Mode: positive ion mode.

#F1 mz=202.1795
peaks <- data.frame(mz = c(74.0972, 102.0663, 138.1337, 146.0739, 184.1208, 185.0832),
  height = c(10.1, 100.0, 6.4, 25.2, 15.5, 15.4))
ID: Tentative composition C11H24NO2+. Observed at 233 s.
Fragment ions: 74.0972 C4H12N+

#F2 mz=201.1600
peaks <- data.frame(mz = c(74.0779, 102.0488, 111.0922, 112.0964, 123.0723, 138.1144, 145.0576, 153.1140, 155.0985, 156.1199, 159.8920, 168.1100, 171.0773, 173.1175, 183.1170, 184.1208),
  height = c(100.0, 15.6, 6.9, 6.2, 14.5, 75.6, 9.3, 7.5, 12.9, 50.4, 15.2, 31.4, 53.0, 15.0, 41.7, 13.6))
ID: Small ions: 111.0922 C6H11N2+. Observed at 236 s.

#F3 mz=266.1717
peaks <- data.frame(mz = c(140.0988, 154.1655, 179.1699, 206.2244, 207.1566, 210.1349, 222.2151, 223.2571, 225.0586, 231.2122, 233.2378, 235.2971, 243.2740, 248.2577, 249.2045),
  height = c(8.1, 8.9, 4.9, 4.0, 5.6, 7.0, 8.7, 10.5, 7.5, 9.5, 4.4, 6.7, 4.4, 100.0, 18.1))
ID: Ion formula C13H25NNaO3+; adduct and structure open. Another ion of the same compound would help confirm this. Much of the strong signal is not assigned to this ion. Observed at 245 s.

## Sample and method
Source: Homo sapiens
Instrument: LTQ Orbitrap Velos
Preparation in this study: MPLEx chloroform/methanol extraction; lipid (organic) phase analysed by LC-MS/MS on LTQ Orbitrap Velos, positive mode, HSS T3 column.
Run details: material: primary human airway epithelial cells; time: 48 h; method: lipidomics, positive mode, LTQ Orbitrap Velos, HSS T3 column; extract: MPLEx chloroform/methanol, organic phase; treatment: mock infection
Dataset: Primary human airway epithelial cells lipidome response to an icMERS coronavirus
